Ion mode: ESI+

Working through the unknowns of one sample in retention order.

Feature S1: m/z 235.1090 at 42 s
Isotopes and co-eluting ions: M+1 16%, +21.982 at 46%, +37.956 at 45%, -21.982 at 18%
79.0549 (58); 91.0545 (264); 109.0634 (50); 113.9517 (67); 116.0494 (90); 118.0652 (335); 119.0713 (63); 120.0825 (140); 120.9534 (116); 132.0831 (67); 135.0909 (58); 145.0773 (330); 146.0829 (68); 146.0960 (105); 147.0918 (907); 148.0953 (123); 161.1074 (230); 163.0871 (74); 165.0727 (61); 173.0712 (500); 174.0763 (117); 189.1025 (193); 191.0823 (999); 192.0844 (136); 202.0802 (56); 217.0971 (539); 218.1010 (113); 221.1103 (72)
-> [M+H]+ of C12H14N2O3; best candidate, uncertain: 4-(2-hydroxyethyl)-6,7-dimethyl-1H-quinoxaline-2,3-dione, Cc1cc2[nH]c(=O)c(=O)n(CCO)c2cc1C. (p = 0.56).
Structure candidates for C12H14N2O3 [M+H]+, most likely first: 4-(2-hydroxyethyl)-6,7-dimethyl-1H-quinoxaline-2,3-dione, Cc1cc2[nH]c(=O)c(=O)n(CCO)c2cc1C (0.56); none of these (0.44)
Assigned peaks: m/z 79.0549 C6H7+ (C6H8N2O3 lost); m/z 91.0545 C7H7+ (C5H8N2O3 lost); m/z 116.0494 C8H6N+ (C4H9NO3 lost); m/z 118.0652 C8H8N+ (C4H7NO3 lost); m/z 145.0773 C9H9N2+ (C3H6O3 lost); m/z 146.0960 C10H12N+ (C2H3NO3 lost); m/z 147.0918 C9H11N2+ (C3H4O3 lost); m/z 161.1074 C10H13N2+ (C2H2O3 lost); m/z 163.0871 C9H11N2O+ (C3H4O2 lost); m/z 173.0712 C10H9N2O+ (C2H6O2 lost); m/z 189.1025 C11H13N2O+ (CH2O2 lost); m/z 191.0823 C10H11N2O2+ (C2H4O lost); m/z 217.0971 C12H13N2O2+ (H2O lost)

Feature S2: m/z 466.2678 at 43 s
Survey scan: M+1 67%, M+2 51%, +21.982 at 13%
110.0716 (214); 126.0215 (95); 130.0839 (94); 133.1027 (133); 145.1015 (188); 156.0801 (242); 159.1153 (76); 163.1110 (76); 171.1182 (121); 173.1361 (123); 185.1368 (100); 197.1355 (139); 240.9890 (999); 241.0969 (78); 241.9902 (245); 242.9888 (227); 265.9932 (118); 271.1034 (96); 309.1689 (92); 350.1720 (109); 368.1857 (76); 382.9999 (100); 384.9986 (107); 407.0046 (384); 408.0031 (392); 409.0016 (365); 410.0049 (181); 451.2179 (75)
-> Fragments with one fitting formula: 171.1182 C13H15+, 145.1015 C11H13+, 133.1027 C10H13+.

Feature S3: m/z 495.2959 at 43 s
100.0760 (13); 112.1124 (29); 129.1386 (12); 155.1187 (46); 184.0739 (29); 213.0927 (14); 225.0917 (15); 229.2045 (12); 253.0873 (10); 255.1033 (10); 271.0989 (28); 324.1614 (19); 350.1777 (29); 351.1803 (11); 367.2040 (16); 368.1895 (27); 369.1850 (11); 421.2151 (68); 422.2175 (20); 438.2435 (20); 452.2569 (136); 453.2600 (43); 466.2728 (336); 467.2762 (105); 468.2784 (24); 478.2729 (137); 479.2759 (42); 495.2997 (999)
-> Fragments with one fitting formula: 112.1124 C7H14N+. The spectrum may be mixed.

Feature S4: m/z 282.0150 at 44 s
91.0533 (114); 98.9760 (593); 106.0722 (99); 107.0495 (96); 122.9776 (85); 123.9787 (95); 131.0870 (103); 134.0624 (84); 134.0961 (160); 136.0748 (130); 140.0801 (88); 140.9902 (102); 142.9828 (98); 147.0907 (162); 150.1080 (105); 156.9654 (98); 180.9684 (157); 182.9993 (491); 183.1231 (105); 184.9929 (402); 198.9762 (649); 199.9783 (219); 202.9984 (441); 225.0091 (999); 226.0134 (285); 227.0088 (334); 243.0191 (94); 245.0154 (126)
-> Not annotated.

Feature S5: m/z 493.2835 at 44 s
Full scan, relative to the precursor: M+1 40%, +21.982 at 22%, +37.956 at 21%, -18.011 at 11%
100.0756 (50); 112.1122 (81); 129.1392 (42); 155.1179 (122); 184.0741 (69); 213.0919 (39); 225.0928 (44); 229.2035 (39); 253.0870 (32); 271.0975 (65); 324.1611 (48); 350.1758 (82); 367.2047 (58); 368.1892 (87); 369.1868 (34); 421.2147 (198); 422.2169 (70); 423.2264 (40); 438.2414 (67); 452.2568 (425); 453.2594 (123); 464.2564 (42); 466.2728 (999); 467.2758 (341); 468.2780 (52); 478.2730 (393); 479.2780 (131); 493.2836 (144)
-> Best ion formula, uncertain: C28H37N4O4+. This spectrum alone may not be enough to confirm it. (p = 0.58).
Assigned peaks: m/z 100.0756 C5H10NO+; m/z 112.1122 C7H14N+; m/z 129.1392 C7H17N2+; m/z 155.1179 C8H15N2O+; m/z 225.0928 C15H13O2+; m/z 324.1611 C20H22NO3+ (C8H15N3O lost); m/z 350.1758 C22H24NO3+ (C6H13N3O lost); m/z 421.2147 C25H29N2O4+ (C3H8N2 lost); m/z 438.2414 C25H32N3O4+ (C3H5N lost); m/z 452.2568 C26H34N3O4+ (C2H3N lost); m/z 464.2564 C27H34N3O4+ (CH3N lost); m/z 466.2728 C27H36N3O4+ (HCN lost); m/z 493.2836 precursor

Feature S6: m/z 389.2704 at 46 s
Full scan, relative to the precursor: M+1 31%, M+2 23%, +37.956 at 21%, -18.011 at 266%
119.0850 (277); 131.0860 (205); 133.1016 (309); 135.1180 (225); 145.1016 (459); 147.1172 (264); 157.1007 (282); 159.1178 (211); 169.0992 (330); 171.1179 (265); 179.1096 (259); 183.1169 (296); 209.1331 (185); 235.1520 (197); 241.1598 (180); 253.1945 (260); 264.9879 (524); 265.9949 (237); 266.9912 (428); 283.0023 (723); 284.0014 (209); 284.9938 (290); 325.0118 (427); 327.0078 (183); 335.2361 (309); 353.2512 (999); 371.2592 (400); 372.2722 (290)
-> Ion formula C24H37O4+; adduct and structure open.

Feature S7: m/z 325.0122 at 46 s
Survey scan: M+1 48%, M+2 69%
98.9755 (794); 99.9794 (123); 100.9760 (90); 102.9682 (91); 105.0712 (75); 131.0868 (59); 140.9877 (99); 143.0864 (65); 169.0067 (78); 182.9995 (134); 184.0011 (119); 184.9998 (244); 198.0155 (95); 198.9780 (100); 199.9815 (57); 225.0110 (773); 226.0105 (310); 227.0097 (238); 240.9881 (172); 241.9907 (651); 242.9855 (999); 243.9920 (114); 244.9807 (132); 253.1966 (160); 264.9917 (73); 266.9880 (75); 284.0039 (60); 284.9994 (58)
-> Fragments with one fitting formula: 105.0712 C8H9+.

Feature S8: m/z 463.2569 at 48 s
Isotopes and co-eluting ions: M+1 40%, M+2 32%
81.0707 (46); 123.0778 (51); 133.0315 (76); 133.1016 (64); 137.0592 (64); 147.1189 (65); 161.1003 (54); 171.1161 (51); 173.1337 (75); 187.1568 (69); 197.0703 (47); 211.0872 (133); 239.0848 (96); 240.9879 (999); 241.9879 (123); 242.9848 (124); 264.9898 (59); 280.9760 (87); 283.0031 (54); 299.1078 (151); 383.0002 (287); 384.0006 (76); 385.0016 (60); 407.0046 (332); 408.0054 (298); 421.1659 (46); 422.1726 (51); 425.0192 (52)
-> Fragments with one fitting formula: 173.1337 C13H17+, 133.1016 C10H13+.

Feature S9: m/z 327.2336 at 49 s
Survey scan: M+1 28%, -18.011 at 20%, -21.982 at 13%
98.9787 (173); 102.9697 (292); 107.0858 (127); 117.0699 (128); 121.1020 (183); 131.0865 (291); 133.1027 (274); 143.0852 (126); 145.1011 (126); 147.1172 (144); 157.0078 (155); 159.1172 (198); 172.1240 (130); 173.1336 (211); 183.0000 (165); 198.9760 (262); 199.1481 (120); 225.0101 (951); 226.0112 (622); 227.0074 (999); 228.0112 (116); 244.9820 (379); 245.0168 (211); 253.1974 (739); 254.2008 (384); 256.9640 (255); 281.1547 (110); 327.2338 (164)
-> Fragments with one fitting formula: 173.1336 C13H17+, 159.1172 C12H15+, 147.1172 C11H15+, 145.1011 C11H13+, 133.1027 C10H13+, 131.0865 C10H11+, 121.1020 C9H13+, 117.0699 C9H9+, 107.0858 C8H11+.

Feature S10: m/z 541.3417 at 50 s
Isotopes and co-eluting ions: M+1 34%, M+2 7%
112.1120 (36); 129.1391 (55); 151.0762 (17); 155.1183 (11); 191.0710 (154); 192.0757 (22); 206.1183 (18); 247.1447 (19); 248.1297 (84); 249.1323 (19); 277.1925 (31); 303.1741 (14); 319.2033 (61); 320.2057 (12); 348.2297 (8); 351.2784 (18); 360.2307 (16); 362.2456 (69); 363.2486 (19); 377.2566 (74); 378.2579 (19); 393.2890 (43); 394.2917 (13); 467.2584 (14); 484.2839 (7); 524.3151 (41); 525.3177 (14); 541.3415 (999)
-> Ion C30H45N4O5+, likely [M+H]+ of C30H44N4O5; structure open. (p = 0.86).
Assigned peaks: m/z 112.1120 C7H14N+; m/z 129.1391 C7H17N2+; m/z 151.0762 C9H11O2+; m/z 155.1183 C8H15N2O+; m/z 191.0710 C11H11O3+; m/z 206.1183 C12H16NO2+; m/z 247.1447 C14H19N2O2+; m/z 248.1297 C14H18NO3+; m/z 277.1925 C16H25N2O2+; m/z 319.2033 C18H27N2O3+; m/z 348.2297 C19H30N3O3+ (C11H15NO2 lost); m/z 360.2307 C20H30N3O3+ (C10H15NO2 lost); m/z 362.2456 C20H32N3O3+ (C10H13NO2 lost); m/z 377.2566 C20H33N4O3+ (C10H12O2 lost); m/z 467.2584 C27H35N2O5+ (C3H10N2 lost); m/z 484.2839 C27H38N3O5+ (C3H7N lost); m/z 524.3151 C30H42N3O5+ (NH3 lost); m/z 541.3415 precursor

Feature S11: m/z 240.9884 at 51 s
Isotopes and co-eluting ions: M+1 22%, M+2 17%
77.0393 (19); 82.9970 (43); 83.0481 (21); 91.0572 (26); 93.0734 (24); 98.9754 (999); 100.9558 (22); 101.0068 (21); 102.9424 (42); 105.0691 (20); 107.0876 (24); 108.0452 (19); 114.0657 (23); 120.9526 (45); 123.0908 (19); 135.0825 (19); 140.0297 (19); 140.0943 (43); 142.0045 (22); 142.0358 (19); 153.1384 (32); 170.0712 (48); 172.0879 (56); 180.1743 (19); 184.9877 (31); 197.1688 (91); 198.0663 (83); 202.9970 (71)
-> Reads as inorganic or metal-containing ion. A better scan would help confirm this. (p = 0.78)

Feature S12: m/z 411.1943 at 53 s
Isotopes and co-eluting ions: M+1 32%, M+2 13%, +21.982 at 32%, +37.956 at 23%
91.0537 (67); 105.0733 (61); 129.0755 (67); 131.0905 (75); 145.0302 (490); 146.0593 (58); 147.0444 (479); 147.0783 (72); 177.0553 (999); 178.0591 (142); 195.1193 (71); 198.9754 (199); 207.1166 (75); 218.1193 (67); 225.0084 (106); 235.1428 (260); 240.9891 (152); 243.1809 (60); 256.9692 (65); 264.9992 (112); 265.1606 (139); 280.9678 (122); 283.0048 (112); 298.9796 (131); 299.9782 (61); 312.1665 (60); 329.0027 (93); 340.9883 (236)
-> Ion C23H27N2O5+, likely [M+H]+ of C23H26N2O5; structure open.

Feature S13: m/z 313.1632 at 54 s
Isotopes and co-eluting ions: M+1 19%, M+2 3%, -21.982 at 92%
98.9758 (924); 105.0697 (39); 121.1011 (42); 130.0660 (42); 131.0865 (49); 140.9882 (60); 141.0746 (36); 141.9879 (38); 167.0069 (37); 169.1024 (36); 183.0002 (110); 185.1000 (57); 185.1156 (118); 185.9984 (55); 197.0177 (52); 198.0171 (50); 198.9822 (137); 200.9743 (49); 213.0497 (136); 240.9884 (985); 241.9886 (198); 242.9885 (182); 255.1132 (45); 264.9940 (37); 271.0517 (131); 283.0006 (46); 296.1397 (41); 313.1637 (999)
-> Ion formula C14H26NaO6+; adduct and structure open. Another ion of the same compound would help confirm this. Some main peaks are unassigned, so the spectrum may be mixed.

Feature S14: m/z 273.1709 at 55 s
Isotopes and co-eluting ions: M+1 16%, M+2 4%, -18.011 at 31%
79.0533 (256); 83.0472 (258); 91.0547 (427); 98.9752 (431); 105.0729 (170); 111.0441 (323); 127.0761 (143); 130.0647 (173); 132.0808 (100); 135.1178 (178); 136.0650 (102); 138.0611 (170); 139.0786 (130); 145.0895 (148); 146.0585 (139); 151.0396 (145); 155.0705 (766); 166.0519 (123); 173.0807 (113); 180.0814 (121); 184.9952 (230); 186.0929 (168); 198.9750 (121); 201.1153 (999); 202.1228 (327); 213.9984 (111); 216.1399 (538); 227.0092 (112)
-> Ion formula C14H25O5+; adduct and structure open. Another ion of the same compound would help confirm this. Some main peaks are unassigned, so the spectrum may be mixed.

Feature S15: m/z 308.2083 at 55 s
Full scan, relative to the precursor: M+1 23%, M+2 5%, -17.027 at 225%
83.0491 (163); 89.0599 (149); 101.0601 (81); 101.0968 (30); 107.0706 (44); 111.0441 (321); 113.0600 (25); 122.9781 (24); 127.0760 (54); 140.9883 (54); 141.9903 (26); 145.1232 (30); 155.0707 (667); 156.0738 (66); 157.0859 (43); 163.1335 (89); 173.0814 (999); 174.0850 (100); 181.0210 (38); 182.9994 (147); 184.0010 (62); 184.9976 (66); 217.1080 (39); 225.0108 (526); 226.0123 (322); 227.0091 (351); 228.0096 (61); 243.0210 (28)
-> Ion formula C14H30NO6+; adduct and structure open. Another ion of the same compound would help confirm this. Some main peaks are unassigned, so the spectrum may be mixed.

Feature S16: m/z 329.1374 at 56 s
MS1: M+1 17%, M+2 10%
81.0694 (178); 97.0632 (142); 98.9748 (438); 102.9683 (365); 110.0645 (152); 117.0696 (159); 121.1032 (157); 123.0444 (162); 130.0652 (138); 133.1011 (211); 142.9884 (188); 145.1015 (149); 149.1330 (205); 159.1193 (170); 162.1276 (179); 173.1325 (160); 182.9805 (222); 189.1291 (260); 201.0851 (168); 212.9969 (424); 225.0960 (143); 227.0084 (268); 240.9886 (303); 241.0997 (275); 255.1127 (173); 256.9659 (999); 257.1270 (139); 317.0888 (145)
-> Ion formula C14H26KO6+; adduct and structure open. Another ion of the same compound would help confirm this. Some main peaks are unassigned, so the spectrum may be mixed.

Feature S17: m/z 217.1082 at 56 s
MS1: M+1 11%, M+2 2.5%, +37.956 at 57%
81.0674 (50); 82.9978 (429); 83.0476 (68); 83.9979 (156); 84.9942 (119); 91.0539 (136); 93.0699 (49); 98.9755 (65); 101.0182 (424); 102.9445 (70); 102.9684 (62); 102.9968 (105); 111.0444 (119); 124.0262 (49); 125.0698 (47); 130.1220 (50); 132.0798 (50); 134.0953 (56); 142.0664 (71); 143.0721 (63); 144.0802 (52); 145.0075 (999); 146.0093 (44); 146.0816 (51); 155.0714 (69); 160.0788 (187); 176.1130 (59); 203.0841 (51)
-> Best ion formula, uncertain: C10H17O5+. This spectrum alone may not be enough to confirm it. Some main peaks are unassigned, so the spectrum may be mixed.

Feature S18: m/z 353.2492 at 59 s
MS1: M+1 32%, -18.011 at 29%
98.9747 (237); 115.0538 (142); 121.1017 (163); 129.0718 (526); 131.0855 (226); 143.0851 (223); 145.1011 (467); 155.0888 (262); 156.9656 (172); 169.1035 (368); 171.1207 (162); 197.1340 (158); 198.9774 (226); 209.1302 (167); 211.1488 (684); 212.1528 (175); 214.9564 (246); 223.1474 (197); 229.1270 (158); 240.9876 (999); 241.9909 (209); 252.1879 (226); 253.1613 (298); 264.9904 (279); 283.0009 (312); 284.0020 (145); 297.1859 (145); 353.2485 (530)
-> Best ion formula, uncertain: C24H33O2+. Some main peaks are unassigned, so the spectrum may be mixed.

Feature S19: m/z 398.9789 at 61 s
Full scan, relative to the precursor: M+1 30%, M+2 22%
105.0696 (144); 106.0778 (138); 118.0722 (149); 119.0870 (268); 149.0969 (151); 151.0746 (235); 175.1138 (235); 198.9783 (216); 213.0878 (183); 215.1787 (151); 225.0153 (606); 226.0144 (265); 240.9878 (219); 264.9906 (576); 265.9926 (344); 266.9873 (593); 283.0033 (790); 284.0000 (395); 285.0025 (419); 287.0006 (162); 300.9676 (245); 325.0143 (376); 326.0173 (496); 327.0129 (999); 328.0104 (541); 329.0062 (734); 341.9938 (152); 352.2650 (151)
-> Fragments with one fitting formula: 119.0870 C9H11+, 105.0696 C8H9+.
